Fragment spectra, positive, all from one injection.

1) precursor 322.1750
84.081 (I=33) C5H10N+
86.097 (I=78) C5H12N+
112.037 (I=24) C3H7NNaO2+
138.053 (I=229) C5H9NNaO2+
151.123 (I=153) C9H15N2+
225.121 (I=529) C9H18N2NaO3+ (loss of C5H7NO)
234.197 (I=30)
235.181 (I=70) C14H23N2O+ (loss of H2NNaO3)
276.207 (I=39)
278.223 (I=204)
280.202 (I=122)
290.150 (I=32)
304.175 (I=46)
322.174 (I=999) C14H25N3NaO4+ (precursor)
Call: Ion C14H25N3NaO4+, likely [M+Na]+ of C14H25N3O4; structure open. Confidence 0.89. Elutes at 163 s.

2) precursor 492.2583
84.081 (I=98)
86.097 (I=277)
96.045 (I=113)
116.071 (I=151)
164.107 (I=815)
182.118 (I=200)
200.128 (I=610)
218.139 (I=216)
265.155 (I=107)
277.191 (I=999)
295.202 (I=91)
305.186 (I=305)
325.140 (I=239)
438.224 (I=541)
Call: Small ions: 164.107 C10H14NO+, 116.071 C5H10NO2+, 96.045 C5H6NO+, 86.097 C5H12N+, 84.081 C5H10N+. Possible markers: 86.097 (leucine or isoleucine immonium). Formula: undetermined. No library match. Elutes at 164 s.

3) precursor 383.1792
86.097 (I=103) C5H12N+
110.072 (I=56)
138.053 (I=192) C5H9NNaO2+
154.084 (I=67) C6H13NNaO2+
171.050 (I=53) C4H11O7+
192.063 (I=70) C8H11NNaO3+
196.095 (I=153) C8H15NNaO3+
240.121 (I=106) C10H19NNaO4+
251.137 (I=438) C11H20N2NaO3+
280.166 (I=58)
286.126 (I=209) C11H21NNaO6+ (loss of C5H7NO)
293.147 (I=252) C13H22N2NaO4+ (loss of C3H6O3)
347.158 (I=214)
383.179 (I=999) C16H28N2NaO7+ (precursor)
Call: Ion C16H28N2NaO7+, likely [M+Na]+ of C16H28N2O7; structure open. Confidence 0.87. Elutes at 165 s.

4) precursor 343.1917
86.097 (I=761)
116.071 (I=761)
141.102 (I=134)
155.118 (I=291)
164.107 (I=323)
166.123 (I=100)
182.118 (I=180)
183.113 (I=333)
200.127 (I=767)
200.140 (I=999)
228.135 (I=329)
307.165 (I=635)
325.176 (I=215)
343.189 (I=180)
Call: Small ions: 166.123 C10H16NO+, 164.107 C10H14NO+, 141.102 C7H13N2O+, 116.071 C5H10NO2+, 86.097 C5H12N+. Possible markers: 86.097 (leucine or isoleucine immonium). Formula: undetermined. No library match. Elutes at 161 s.

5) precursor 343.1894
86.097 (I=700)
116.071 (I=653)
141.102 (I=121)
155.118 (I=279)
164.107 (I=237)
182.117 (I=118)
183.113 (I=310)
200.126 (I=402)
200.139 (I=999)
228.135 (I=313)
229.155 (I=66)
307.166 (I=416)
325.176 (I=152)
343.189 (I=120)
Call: Small ions: 164.107 C10H14NO+, 155.118 C8H15N2O+, 141.102 C7H13N2O+, 116.071 C5H10NO2+, 86.097 C5H12N+. Possible markers: 86.097 (leucine or isoleucine immonium). Formula: undetermined. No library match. Elutes at 162 s.

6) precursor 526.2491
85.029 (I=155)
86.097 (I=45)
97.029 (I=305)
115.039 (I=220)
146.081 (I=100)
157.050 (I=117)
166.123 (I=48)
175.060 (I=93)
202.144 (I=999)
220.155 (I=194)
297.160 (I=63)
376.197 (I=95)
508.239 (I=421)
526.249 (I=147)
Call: Mass differences fit H2O to 508.239, C12H20O10 to 202.144. Candidate ion formulas, none certain: C22H40NO13+ 0.82; C26H40NO8S+ 0.13. If right, neutral C22H39NO13, [M+H]+. Under C22H40NO13+: peaks explained: 508.239 C22H38NO12+, 376.197 C17H30NO8+, 220.155 C10H22NO4+, 202.144 C10H20NO3+, 175.060 C7H11O5+, 166.123 C10H16NO+, 157.050 C7H9O4+, 146.081 C6H12NO3+, 115.039 C5H7O3+, 97.029 C5H5O2+, 86.097 C5H12N+, 85.029 C4H5O2+. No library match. Elutes at 166 s.

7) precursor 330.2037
84.081 (I=29)
86.097 (I=207) C5H12N+
101.071 (I=143) C4H9N2O+
112.087 (I=34)
115.087 (I=43) C5H11N2O+
116.071 (I=983) C5H10NO2+
132.102 (I=39)
142.123 (I=41) C8H16NO+
143.118 (I=59) C7H15N2O+
157.097 (I=35)
171.113 (I=36)
187.144 (I=999) C9H19N2O2+
215.139 (I=221) C10H19N2O3+
217.130 (I=387)
Call: Ion C15H28N3O5+, likely [M+H]+ of C15H27N3O5; structure open. Class: Carboxylic acids and derivatives. Confidence 0.95. Elutes at 164 s.
Chance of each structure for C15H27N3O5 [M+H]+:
Thr-Ile-Pro, CCC(C)C(NC(=O)C(N)C(C)O)C(=O)N1CCCC1C(=O)O: 0.17
Thr-Leu-Pro, CC(C)CC(NC(=O)C(N)C(C)O)C(=O)N1CCCC1C(=O)O: 0.09
none of these: 0.74

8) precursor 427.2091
86.097 (I=160) C5H12N+
108.045 (I=147) C6H6NO+
136.076 (I=257) C8H10NO+
150.092 (I=352) C9H12NO+
198.112 (I=183) C10H16NO3+
214.087 (I=173) C13H12NO2+
216.123 (I=150) C10H18NO4+
244.097 (I=158)
250.107 (I=217) C13H16NO4+
267.134 (I=135) C13H19N2O4+
343.165 (I=983) C19H23N2O4+ (loss of CH8O4)
373.176 (I=999) C20H25N2O5+ (loss of 3 H2O)
391.187 (I=396) C20H27N2O6+ (loss of 2 H2O)
409.198 (I=170) C20H29N2O7+ (loss of H2O)
Call: Best ion formula, uncertain: C20H31N2O8+. Confidence 0.50. Elutes at 165 s.

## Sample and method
Source: Mus musculus
Mass spectrometer: Q Exactive
Study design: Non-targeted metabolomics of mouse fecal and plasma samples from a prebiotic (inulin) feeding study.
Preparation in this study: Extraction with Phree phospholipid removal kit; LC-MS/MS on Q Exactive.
Treatment: inulin prebiotic
Material: feces
Extract: Phree phospholipid removal kit
Data set: Plasma and Fecal Samples
